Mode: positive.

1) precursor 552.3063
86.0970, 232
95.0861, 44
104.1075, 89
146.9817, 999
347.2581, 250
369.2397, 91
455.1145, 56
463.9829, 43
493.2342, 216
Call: Losses from the precursor: C3H9N to 493.2342. Candidate ion formulas, none certain: C27H48NNaO7P+ (score 0.59, explains 71%). The first would be C27H48NO7P as [M+Na]+. Under C27H48NNaO7P+: fragments: 493.2342 C24H39NaO7P+, 146.9817 C2H5NaO4P+, 104.1075 C5H14NO+, 95.0861 C7H11+, 86.0970 C5H12N+. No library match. Observed at 16.0 min.

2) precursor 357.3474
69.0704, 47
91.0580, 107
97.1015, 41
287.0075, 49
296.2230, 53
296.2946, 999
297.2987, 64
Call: Best ion formula, uncertain: C21H45N2O2+. Observed at 16.1 min.

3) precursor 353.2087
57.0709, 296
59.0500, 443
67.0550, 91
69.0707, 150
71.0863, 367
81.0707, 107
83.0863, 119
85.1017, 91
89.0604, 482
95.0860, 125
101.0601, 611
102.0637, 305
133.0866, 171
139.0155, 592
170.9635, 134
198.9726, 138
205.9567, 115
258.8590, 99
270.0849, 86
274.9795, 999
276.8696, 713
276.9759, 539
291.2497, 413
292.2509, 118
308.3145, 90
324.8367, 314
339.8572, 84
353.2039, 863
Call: Small ions: 133.0866 C6H13O3+, 101.0601 C5H9O2+, 95.0860 C7H11+, 89.0604 C4H9O2+, 85.1017 C6H13+, 83.0863 C6H11+, 81.0707 C6H9+, 71.0863 C5H11+, 67.0550 C5H7+. Commonly read as 133.0866 (polyethylene glycol unit), 89.0604 (polyethylene glycol unit), though other structures fit. Formula: undetermined. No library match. Observed at 16.3 min.

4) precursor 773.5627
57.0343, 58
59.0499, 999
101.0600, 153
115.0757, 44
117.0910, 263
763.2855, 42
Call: Likely CC(O)COC(C)COC(C)COC(C)COC(C)COC(C)COC(C)COC(C)COC(C)COC(C)COC(C)COC(C)COC(C)CO (C39H80O14, [M+H]+). Class: Organooxygen compounds. Confidence 0.77. Observed at 16.6 min.
Peak assignments: 117.0910: C6H13O2+ | 115.0757: C6H11O2+ | 101.0600: C5H9O2+ | 59.0499: C3H7O+ | 57.0343: C3H5O+
Candidates for C39H80O14 [M+H]+, with the chance of each: CC(O)COC(C)COC(C)COC(C)COC(C)COC(C)COC(C)COC(C)COC(C)COC(C)COC(C)COC(C)COC(C)CO 0.77 | not listed 0.23

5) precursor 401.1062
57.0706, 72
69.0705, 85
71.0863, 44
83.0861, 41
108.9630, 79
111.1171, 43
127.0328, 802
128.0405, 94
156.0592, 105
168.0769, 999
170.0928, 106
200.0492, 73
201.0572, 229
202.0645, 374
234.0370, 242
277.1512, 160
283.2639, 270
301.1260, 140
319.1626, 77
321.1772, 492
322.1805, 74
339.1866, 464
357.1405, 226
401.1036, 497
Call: C14H21N6O4S2+; most likely C14H20N6O4S2 as [M+H]+. No structure assigned. Confidence 0.77. Observed at 17.6 min.
Peak assignments: 401.1036: precursor | 234.0370: C7H12N3O2S2+ (C7H9N3O2 lost) | 202.0645: C7H12N3O2S+ (C7H9N3O2S lost) | 201.0572: C7H11N3O2S+• | 200.0492: C7H10N3O2S+ | 170.0928: C7H12N3O2+ | 168.0769: C7H10N3O2+ | 156.0592: C6H10N3S+ | 127.0328: C5H7N2S+ | 111.1171: C8H15+ | 83.0861: C6H11+ | 71.0863: C5H11+ | 69.0705: C5H9+ | 57.0706: C4H9+
Candidates for C14H20N6O4S2 [M+H]+, with the chance of each: ovothiol A disulfide, Cn1cnc(SSc2ncn(C)c2CC(N)C(=O)O)c1CC(N)C(=O)O 0.26 | Cn1cnc(CC(N)C(=O)O)c1SSc1c(CC(N)C(=O)O)ncn1C 0.15 | not listed 0.59

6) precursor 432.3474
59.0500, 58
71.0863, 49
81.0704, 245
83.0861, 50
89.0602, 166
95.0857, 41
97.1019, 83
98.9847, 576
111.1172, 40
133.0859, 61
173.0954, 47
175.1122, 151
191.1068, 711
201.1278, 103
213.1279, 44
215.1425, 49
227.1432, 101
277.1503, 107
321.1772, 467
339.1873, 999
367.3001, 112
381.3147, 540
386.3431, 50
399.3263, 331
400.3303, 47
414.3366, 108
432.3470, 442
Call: Best ion formula, uncertain: C27H46NO3+. Observed at 17.7 min.

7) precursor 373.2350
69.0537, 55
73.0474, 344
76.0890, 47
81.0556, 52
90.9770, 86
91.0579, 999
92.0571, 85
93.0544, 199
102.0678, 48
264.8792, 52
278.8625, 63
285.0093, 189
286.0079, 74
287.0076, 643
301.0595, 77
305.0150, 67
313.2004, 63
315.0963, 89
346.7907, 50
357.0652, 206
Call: Best ion formula, uncertain: C21H34NaO4+. Another ion of the same compound would help confirm this. Observed at 17.7 min.

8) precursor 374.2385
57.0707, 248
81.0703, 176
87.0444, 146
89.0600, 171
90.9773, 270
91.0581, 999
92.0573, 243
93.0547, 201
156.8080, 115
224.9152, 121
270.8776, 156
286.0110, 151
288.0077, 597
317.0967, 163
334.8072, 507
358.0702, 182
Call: Small ions: 93.0547 C3H9O3+, 89.0600 C4H9O2+, 87.0444 C4H7O2+, 81.0703 C6H9+. Commonly read as 89.0600 (polyethylene glycol unit), though other structures fit. Formula: undetermined. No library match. Observed at 17.8 min.

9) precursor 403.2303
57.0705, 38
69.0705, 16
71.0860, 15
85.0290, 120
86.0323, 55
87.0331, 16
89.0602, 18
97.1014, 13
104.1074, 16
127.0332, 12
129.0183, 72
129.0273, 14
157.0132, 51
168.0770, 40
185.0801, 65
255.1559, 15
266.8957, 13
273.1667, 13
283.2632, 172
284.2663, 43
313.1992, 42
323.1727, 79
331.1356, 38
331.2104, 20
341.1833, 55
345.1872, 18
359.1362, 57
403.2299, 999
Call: Small ions: 168.0770 C7H10N3O2+, 104.1074 C5H14NO+, 97.1014 C7H13+, 89.0602 C4H9O2+, 85.0290 C4H5O2+, 71.0860 C5H11+, 69.0705 C5H9+, 57.0705 C4H9+. Formula: undetermined. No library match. Observed at 18.8 min.

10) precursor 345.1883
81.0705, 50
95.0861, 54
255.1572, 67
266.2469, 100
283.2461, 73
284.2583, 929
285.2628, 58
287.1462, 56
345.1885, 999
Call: Small ions: 95.0861 C7H11+, 81.0705 C6H9+. Formula: undetermined. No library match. Observed at 18.9 min.

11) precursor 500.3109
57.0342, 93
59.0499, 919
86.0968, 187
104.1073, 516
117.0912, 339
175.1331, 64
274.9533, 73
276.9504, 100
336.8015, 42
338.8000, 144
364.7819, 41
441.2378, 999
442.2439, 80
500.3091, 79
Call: C24H48NNaO6P+; most likely C24H48NO6P as [M+Na]+. No structure assigned. Class: Glycerophospholipids. Confidence 0.97. Observed at 18.9 min.
Peak assignments: 500.3091: precursor | 441.2378: C21H39NaO6P+ (C3H9N lost) | 175.1331: C9H19O3+ | 117.0912: C6H13O2+ | 104.1073: C5H14NO+ | 86.0968: C5H12N+ | 59.0499: C3H7O+ | 57.0342: C3H5O+

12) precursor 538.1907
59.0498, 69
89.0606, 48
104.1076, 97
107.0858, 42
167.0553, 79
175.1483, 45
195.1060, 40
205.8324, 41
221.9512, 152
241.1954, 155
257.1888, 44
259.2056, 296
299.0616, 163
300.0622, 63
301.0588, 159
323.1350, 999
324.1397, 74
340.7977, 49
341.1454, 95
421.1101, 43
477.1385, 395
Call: Small ions: 104.1076 C5H14NO+, 59.0498 C3H7O+. Formula: undetermined. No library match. Observed at 19.0 min.

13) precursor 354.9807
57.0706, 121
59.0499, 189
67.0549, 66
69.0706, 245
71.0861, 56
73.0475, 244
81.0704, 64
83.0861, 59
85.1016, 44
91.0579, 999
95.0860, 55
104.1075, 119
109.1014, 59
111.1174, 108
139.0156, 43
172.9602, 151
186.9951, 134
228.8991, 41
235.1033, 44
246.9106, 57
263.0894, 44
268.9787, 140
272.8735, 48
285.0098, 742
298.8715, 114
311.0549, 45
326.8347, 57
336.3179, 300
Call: Small ions: 111.1174 C8H15+, 109.1014 C8H13+, 104.1075 C5H14NO+, 95.0860 C7H11+, 83.0861 C6H11+, 81.0704 C6H9+, 71.0861 C5H11+, 69.0706 C5H9+, 67.0549 C5H7+, 57.0706 C4H9+. Formula: undetermined. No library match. Observed at 19.4 min.

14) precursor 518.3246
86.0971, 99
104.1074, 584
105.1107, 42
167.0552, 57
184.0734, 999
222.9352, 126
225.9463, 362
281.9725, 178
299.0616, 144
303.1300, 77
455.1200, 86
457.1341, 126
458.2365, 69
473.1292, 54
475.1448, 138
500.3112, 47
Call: C26H49NO7P+; most likely C26H48NO7P as [M+H]+. No structure assigned. Class: Glycerophospholipids. Confidence 0.98. Observed at 19.5 min.
Peak assignments: 184.0734: C5H15NO4P+ | 104.1074: C5H14NO+ | 86.0971: C5H12N+

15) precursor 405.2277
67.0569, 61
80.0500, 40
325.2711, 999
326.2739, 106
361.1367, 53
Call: C18H38NaO6S+; most likely C18H38O6S as [M+Na]+. No structure assigned. Observed at 19.5 min.

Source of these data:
Organism: Bathymodiolus childressi
Mass spectrometer: Q Exactive
Preparation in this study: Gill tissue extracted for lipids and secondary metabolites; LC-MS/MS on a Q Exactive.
Material: gill tissue
Dataset: Bathymodiolus comp
MassIVE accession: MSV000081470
